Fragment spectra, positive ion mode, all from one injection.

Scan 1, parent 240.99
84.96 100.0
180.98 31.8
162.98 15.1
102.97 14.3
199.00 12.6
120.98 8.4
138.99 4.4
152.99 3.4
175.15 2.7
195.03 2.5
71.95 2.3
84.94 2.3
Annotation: Likely inorganic or metal-containing ion. (p = 0.80). tR 119 s.

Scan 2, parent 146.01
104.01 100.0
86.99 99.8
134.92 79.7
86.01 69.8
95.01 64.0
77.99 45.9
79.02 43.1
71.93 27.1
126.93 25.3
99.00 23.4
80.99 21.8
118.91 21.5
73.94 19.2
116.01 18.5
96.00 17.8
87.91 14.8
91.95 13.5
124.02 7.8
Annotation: Likely inorganic or metal-containing ion. A better scan would help confirm this. (p = 0.65). tR 119 s.

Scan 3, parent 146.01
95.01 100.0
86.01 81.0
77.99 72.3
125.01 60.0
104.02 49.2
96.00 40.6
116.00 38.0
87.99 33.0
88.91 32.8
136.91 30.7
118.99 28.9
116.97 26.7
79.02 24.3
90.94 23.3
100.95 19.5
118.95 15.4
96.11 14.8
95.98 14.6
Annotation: Likely inorganic or metal-containing ion. A better scan would help confirm this. (p = 0.72). tR 122 s.

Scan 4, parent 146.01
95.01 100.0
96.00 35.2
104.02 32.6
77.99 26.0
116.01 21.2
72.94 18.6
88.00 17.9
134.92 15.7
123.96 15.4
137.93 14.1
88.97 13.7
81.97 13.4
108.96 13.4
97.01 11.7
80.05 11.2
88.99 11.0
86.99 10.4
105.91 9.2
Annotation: Likely inorganic or metal-containing ion. A better scan would help confirm this. (p = 0.71). tR 124 s.

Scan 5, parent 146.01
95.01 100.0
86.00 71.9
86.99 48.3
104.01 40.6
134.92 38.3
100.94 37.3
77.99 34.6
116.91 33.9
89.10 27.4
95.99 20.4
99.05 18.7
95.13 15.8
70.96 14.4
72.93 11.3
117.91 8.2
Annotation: Likely inorganic or metal-containing ion. A better scan would help confirm this. (p = 0.67). tR 124 s.

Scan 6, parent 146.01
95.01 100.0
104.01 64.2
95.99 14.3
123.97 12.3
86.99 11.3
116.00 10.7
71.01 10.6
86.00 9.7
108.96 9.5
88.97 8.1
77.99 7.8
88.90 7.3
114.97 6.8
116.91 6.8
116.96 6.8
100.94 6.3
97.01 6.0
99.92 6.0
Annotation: Likely inorganic or metal-containing ion. A better scan would help confirm this. (p = 0.72). tR 125 s.

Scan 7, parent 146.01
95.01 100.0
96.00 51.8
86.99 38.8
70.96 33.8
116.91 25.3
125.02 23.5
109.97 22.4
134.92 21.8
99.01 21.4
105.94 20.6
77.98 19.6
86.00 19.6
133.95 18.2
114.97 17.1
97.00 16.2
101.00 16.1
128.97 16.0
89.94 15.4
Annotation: Likely inorganic or metal-containing ion. A better scan would help confirm this. (p = 0.74). tR 126 s.

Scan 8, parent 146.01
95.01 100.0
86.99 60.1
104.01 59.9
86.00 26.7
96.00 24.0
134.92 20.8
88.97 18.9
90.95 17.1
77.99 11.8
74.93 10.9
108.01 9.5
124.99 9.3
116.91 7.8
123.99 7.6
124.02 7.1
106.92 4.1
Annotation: Likely inorganic or metal-containing ion. A better scan would help confirm this. (p = 0.70). tR 127 s.

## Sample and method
Mass spectrometer: Maxis II HD Bruker q-TOF
Run type: blank
Dataset: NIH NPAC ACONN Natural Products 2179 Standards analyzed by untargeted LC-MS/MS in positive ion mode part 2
